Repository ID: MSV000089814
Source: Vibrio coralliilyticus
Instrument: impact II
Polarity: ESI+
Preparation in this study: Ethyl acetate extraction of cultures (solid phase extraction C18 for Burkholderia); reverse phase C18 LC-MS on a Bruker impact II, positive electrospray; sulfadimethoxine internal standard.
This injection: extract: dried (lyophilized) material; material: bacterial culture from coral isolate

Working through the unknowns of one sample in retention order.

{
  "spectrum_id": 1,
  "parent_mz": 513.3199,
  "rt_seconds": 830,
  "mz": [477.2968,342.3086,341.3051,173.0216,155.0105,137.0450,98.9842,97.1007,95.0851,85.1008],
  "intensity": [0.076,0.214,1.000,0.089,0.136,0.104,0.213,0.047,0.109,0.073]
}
Tentatively the lipid LPG 18:0 (C24H49O9P, [M+H]+).
Fragment ions: 85.1008 = C6H13+ | 95.0851 = C7H11+ | 97.1007 = C7H13+ | 98.9842 = H4O4P+ | 137.0450 = C4H9O5+ | 155.0105 = C3H8O5P+ | 173.0216 = C3H10O6P+ | 341.3051 = C21H41O3+ | 477.2968 = C24H46O7P+ (2 H2O lost)

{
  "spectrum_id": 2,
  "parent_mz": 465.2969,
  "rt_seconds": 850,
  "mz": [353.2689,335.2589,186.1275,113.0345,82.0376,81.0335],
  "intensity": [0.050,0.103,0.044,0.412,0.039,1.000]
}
Tentative formulas, best first: C25H41N2O6+ (92% of fragment height). Under C25H41N2O6+: fragment formulas: 353.2689 C21H37O4+, 335.2589 C21H35O3+, 186.1275 C13H16N+, 113.0345 C4H5N2O2+, 81.0335 C5H5O+.

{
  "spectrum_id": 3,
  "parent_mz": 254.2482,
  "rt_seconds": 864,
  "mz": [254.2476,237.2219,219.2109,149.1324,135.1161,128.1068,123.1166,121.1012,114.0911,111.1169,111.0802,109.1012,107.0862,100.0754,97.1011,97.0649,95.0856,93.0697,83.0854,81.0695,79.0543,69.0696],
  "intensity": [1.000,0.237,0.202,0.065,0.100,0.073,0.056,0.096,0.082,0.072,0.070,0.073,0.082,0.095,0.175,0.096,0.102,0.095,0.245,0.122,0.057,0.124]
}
Likely formula C16H31NO ([M+H]+, ion C16H32NO+). Likely class: Fatty Acyls.
Fragment ions: 69.0696 = C5H9+ | 79.0543 = C6H7+ | 81.0695 = C6H9+ | 83.0854 = C6H11+ | 93.0697 = C7H9+ | 95.0856 = C7H11+ | 97.0649 = C6H9O+ | 97.1011 = C7H13+ | 100.0754 = C5H10NO+ | 107.0862 = C8H11+ | 109.1012 = C8H13+ | 111.0802 = C7H11O+ | 111.1169 = C8H15+ | 114.0911 = C6H12NO+ | 121.1012 = C9H13+ | 123.1166 = C9H15+ | 128.1068 = C7H14NO+ | 135.1161 = C10H15+ | 219.2109 = C16H27+ (H2O + NH3 lost) | 237.2219 = C16H29O+ (NH3 lost) | 254.2476 = C16H32NO+ (precursor)

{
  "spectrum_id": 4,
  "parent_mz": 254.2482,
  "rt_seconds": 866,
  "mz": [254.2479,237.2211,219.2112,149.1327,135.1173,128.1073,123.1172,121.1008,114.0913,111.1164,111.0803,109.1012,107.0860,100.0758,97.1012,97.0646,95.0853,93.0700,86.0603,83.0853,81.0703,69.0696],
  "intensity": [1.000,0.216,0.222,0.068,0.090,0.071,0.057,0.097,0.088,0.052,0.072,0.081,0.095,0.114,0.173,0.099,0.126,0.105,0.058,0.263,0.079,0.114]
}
Likely formula C16H31NO ([M+H]+, ion C16H32NO+). Likely class: Fatty Acyls.
Fragment ions: 69.0696 = C5H9+ | 81.0703 = C6H9+ | 83.0853 = C6H11+ | 86.0603 = C4H8NO+ | 93.0700 = C7H9+ | 95.0853 = C7H11+ | 97.0646 = C6H9O+ | 97.1012 = C7H13+ | 100.0758 = C5H10NO+ | 107.0860 = C8H11+ | 109.1012 = C8H13+ | 111.0803 = C7H11O+ | 111.1164 = C8H15+ | 114.0913 = C6H12NO+ | 121.1008 = C9H13+ | 123.1172 = C9H15+ | 128.1073 = C7H14NO+ | 135.1173 = C10H15+ | 219.2112 = C16H27+ (H2O + NH3 lost) | 237.2211 = C16H29O+ (NH3 lost) | 254.2479 = C16H32NO+ (precursor)

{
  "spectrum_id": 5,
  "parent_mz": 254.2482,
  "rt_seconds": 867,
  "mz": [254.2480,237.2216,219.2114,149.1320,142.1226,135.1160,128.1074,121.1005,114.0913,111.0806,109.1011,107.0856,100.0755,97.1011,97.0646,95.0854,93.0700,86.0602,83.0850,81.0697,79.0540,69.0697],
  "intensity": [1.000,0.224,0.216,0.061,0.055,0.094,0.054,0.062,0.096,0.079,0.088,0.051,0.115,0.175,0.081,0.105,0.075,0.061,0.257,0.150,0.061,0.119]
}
Likely formula C16H31NO ([M+H]+, ion C16H32NO+). Likely class: Fatty Acyls.
Fragment ions: 69.0697 = C5H9+ | 79.0540 = C6H7+ | 81.0697 = C6H9+ | 83.0850 = C6H11+ | 86.0602 = C4H8NO+ | 93.0700 = C7H9+ | 95.0854 = C7H11+ | 97.0646 = C6H9O+ | 97.1011 = C7H13+ | 100.0755 = C5H10NO+ | 107.0856 = C8H11+ | 109.1011 = C8H13+ | 111.0806 = C7H11O+ | 114.0913 = C6H12NO+ | 121.1005 = C9H13+ | 128.1074 = C7H14NO+ | 135.1160 = C10H15+ | 142.1226 = C8H16NO+ | 219.2114 = C16H27+ (H2O + NH3 lost) | 237.2216 = C16H29O+ (NH3 lost) | 254.2480 = C16H32NO+ (precursor)

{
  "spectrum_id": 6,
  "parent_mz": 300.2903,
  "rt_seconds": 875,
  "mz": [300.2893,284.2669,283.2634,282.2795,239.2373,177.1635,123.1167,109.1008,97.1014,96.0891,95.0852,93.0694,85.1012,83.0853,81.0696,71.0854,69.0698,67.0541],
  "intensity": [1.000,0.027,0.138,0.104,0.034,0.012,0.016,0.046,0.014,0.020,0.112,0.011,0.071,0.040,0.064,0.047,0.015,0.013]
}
[M+H]+ of C18H37NO2; probably Palmitoylethanolamide, CCCCCCCCCCCCCCCC(=O)NCCO or a near isomer. Likely class: Organonitrogen compounds.
Ranked candidates for C18H37NO2 [M+H]+: Palmitoylethanolamide, CCCCCCCCCCCCCCCC(=O)NCCO: 74% | 2-aminoethyl hexadecanoate, CCCCCCCCCCCCCCCC(=O)OCCN: 4% | other: 22%
Fragment ions: 67.0541 = C5H7+ | 69.0698 = C5H9+ | 71.0854 = C5H11+ | 81.0696 = C6H9+ | 83.0853 = C6H11+ | 85.1012 = C6H13+ | 93.0694 = C7H9+ | 95.0852 = C7H11+ | 97.1014 = C7H13+ | 109.1008 = C8H13+ | 123.1167 = C9H15+ | 239.2373 = C16H31O+ (C2H7NO lost) | 282.2795 = C18H36NO+ (H2O lost) | 283.2634 = C18H35O2+ (NH3 lost) | 300.2893 = C18H38NO2+ (precursor)

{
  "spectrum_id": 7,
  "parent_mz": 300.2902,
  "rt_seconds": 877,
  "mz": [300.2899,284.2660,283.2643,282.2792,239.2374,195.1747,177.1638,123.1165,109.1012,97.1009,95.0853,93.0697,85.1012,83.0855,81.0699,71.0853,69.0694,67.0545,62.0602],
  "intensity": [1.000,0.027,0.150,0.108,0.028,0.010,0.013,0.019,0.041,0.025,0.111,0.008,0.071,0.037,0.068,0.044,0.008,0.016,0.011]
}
[M+H]+ of C18H37NO2; probably Palmitoylethanolamide, CCCCCCCCCCCCCCCC(=O)NCCO or a near isomer. Likely class: Organonitrogen compounds.
Ranked candidates for C18H37NO2 [M+H]+: Palmitoylethanolamide, CCCCCCCCCCCCCCCC(=O)NCCO: 75% | 2-aminoethyl hexadecanoate, CCCCCCCCCCCCCCCC(=O)OCCN: 4% | other: 21%
Fragment ions: 62.0602 = C2H8NO+ | 67.0545 = C5H7+ | 69.0694 = C5H9+ | 71.0853 = C5H11+ | 81.0699 = C6H9+ | 83.0855 = C6H11+ | 85.1012 = C6H13+ | 93.0697 = C7H9+ | 95.0853 = C7H11+ | 97.1009 = C7H13+ | 109.1012 = C8H13+ | 123.1165 = C9H15+ | 239.2374 = C16H31O+ (C2H7NO lost) | 282.2792 = C18H36NO+ (H2O lost) | 283.2643 = C18H35O2+ (NH3 lost) | 300.2899 = C18H38NO2+ (precursor)

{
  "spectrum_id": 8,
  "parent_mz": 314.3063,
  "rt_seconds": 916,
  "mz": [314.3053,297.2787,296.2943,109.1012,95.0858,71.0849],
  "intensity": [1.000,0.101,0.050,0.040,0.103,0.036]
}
[M+H]+ of C19H39NO2; probably Heptadecanoyl Ethanolamide, CCCCCCCCCCCCCCCCC(=O)NCCO or a near isomer.
Ranked candidates for C19H39NO2 [M+H]+: Heptadecanoyl Ethanolamide, CCCCCCCCCCCCCCCCC(=O)NCCO: 39% | N-(hydroxymethyl)octadecanamide, CCCCCCCCCCCCCCCCCC(=O)NCO: 8% | other: 53%
Fragment ions: 71.0849 = C5H11+ | 95.0858 = C7H11+ | 109.1012 = C8H13+ | 296.2943 = C19H38NO+ (H2O lost) | 297.2787 = C19H37O2+ (NH3 lost) | 314.3053 = C19H40NO2+ (precursor)

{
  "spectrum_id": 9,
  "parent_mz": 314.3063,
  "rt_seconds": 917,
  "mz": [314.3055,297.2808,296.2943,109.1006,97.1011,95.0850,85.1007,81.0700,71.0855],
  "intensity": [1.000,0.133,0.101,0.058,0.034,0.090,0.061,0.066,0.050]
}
Composition C19H40NO2+; not identified further. Likely class: Organonitrogen compounds.
Fragment ions: 71.0855 = C5H11+ | 81.0700 = C6H9+ | 85.1007 = C6H13+ | 95.0850 = C7H11+ | 97.1011 = C7H13+ | 109.1006 = C8H13+ | 296.2943 = C19H38NO+ (H2O lost) | 314.3055 = C19H40NO2+ (precursor)

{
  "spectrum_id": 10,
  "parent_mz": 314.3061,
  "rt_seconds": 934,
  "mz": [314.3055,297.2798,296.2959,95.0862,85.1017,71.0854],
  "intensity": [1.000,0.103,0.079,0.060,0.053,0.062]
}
Tentatively 4-hydroxy-N-pentadecylbutanamide, CCCCCCCCCCCCCCCNC(=O)CCCO or a related isomer (C19H39NO2, [M+H]+). Likely class: Organonitrogen compounds.
Fragment ions: 71.0854 = C5H11+ | 85.1017 = C6H13+ | 95.0862 = C7H11+ | 296.2959 = C19H38NO+ (H2O lost) | 297.2798 = C19H37O2+ (NH3 lost) | 314.3055 = C19H40NO2+ (precursor)

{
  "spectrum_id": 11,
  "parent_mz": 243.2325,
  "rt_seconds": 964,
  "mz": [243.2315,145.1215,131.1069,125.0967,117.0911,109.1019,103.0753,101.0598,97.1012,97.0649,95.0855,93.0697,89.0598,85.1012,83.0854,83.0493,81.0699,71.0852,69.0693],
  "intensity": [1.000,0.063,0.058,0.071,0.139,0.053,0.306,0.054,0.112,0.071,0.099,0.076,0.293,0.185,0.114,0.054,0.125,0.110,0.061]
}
Tentatively the lipid FA 15:0 (C15H30O2, [M+H]+).
Fragment ions: 69.0693 = C5H9+ | 71.0852 = C5H11+ | 81.0699 = C6H9+ | 83.0493 = C5H7O+ | 83.0854 = C6H11+ | 85.1012 = C6H13+ | 93.0697 = C7H9+ | 95.0855 = C7H11+ | 97.0649 = C6H9O+ | 97.1012 = C7H13+ | 101.0598 = C5H9O2+ | 103.0753 = C5H11O2+ | 109.1019 = C8H13+ | 117.0911 = C6H13O2+ | 125.0967 = C8H13O+ | 131.1069 = C7H15O2+ | 145.1215 = C8H17O2+ (C7H14 lost) | 243.2315 = C15H31O2+ (precursor)

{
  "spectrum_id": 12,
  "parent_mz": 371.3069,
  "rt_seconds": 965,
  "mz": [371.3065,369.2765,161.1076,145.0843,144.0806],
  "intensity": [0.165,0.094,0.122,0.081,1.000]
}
[M+H]+ of C24H38N2O; probably tryptamine-C14:0, CCCCCCCCCCCCCC(=O)NCCc1c[nH]c2ccccc12 or a near isomer. Likely class: Indoles and derivatives.
Ranked candidates for C24H38N2O [M+H]+: tryptamine-C14:0, CCCCCCCCCCCCCC(=O)NCCc1c[nH]c2ccccc12: 47% | other: 53%
Fragment ions: 144.0806 = C10H10N+ | 161.1076 = C10H13N2+ | 371.3065 = C24H39N2O+ (precursor)

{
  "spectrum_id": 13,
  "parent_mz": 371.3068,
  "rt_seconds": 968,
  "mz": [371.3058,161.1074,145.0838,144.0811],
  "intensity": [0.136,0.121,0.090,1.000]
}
[M+H]+ of C24H38N2O; probably tryptamine-C14:0, CCCCCCCCCCCCCC(=O)NCCc1c[nH]c2ccccc12 or a near isomer. Likely class: Indoles and derivatives.
Ranked candidates for C24H38N2O [M+H]+: tryptamine-C14:0, CCCCCCCCCCCCCC(=O)NCCc1c[nH]c2ccccc12: 47% | other: 53%
Fragment ions: 144.0811 = C10H10N+ | 161.1074 = C10H13N2+ | 371.3058 = C24H39N2O+ (precursor)

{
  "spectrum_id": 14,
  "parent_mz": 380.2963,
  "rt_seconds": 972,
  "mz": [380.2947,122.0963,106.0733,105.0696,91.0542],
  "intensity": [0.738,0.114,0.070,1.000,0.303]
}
Likely formula C26H37NO ([M+H]+, ion C26H38NO+). Likely class: Fatty Acyls.
Fragment ions: 91.0542 = C7H7+ | 105.0696 = C8H9+ | 122.0963 = C8H12N+ | 380.2947 = C26H38NO+ (precursor)

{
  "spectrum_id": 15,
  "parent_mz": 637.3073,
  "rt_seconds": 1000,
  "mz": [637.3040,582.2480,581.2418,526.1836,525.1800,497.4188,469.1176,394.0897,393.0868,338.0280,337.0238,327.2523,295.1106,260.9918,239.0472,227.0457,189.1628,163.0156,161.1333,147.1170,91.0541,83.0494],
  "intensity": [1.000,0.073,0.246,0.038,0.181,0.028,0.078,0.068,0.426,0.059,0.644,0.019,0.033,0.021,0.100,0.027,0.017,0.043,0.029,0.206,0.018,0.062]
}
Likely formula C33H50O8P2 ([M+H]+, ion C33H51O8P2+). Likely class: Organic phosphoric acids and derivatives.
Ranked candidates for C33H50O8P2 [M+H]+: CC(C)(C)c1ccc(OP2(=O)OCC3(CO2)COP(=O)(Oc2ccc(C(C)(C)C)cc2C(C)(C)C)OC3)c(C(C)(C)C)c1: 48% | other: 52%
Fragment ions: 83.0494 = C5H7O+ | 147.1170 = C11H15+ | 161.1333 = C12H17+ | 163.0156 = C5H8O4P+ | 227.0457 = C10H12O4P+ | 239.0472 = C11H12O4P+ | 337.0238 = C11H15O8P2+ | 393.0868 = C15H23O8P2+ | 469.1176 = C21H27O8P2+ | 525.1800 = C25H35O8P2+ | 581.2418 = C29H43O8P2+ (C4H8 lost) | 637.3040 = C33H51O8P2+ (precursor)
